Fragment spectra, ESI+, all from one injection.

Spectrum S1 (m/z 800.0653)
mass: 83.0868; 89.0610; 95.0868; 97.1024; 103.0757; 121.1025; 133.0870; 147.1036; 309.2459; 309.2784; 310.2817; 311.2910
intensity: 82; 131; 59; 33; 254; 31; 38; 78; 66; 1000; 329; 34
Small ions: 95.0868 C7H11+, 89.0610 C4H9O2+, 83.0868 C6H11+. RT 9.4 min.

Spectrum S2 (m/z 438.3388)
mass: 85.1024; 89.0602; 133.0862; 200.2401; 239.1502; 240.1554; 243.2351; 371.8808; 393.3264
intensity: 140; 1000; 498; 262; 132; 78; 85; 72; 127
Small ions: 89.0602 C4H9O2+, 85.1024 C6H13+. RT 8.1 min.

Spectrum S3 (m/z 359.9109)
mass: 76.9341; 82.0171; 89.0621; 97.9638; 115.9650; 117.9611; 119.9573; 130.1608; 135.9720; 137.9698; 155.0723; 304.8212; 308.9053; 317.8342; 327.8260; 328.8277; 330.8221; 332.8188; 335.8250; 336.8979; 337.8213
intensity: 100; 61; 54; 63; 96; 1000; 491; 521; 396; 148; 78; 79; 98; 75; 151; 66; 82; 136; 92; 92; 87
Reads as inorganic or metal-containing ion. Confidence 0.80. RT 10.9 min.

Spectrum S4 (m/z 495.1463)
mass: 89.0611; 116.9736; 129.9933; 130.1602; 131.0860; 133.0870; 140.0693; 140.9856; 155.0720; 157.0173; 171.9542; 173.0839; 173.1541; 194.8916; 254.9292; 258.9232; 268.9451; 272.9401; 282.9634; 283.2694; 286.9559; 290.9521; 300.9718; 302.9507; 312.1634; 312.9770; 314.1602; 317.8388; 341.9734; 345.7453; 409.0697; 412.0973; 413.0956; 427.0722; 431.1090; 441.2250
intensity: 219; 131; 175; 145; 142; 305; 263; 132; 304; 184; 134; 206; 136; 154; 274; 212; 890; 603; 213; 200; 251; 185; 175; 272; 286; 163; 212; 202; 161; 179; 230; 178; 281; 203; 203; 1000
Small ions: 130.1602 C8H20N+, 89.0611 C4H9O2+. RT 8.3 min.

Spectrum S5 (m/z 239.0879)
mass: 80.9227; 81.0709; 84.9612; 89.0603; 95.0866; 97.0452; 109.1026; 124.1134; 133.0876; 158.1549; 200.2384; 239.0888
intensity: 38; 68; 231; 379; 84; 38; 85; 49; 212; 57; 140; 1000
Tentatively Lactone G (AA-DEG), O=C1CCCCC(=O)OCCOCCO1 (C10H16O5, [M+Na]+). This ion alone may not settle the call. Confidence 0.53. RT 4.8 min.
Peaks: m/z 239.0888 precursor | m/z 133.0876 C6H13O3+ | m/z 109.1026 C8H13+ | m/z 95.0866 C7H11+ | m/z 89.0603 C4H9O2+ | m/z 81.0709 C6H9+

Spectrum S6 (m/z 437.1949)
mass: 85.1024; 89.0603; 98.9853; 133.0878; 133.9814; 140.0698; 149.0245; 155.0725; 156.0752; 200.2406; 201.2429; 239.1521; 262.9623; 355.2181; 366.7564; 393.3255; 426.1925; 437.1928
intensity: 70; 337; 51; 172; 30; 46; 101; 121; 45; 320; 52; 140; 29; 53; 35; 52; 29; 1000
Small ions: 89.0603 C4H9O2+, 85.1024 C6H13+. RT 7.1 min.

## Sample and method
Sample origin: Homo sapiens
Acquired on: Q Exactive
Study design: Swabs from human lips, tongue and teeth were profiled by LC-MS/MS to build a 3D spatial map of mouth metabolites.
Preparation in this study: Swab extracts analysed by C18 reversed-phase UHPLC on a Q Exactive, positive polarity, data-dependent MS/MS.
Material: mouth swab
Method: C18 RP-UHPLC, Q Exactive, positive mode
Data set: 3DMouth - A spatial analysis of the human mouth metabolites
Keywords: Human, Swab, Mouth, Teeth
Accession: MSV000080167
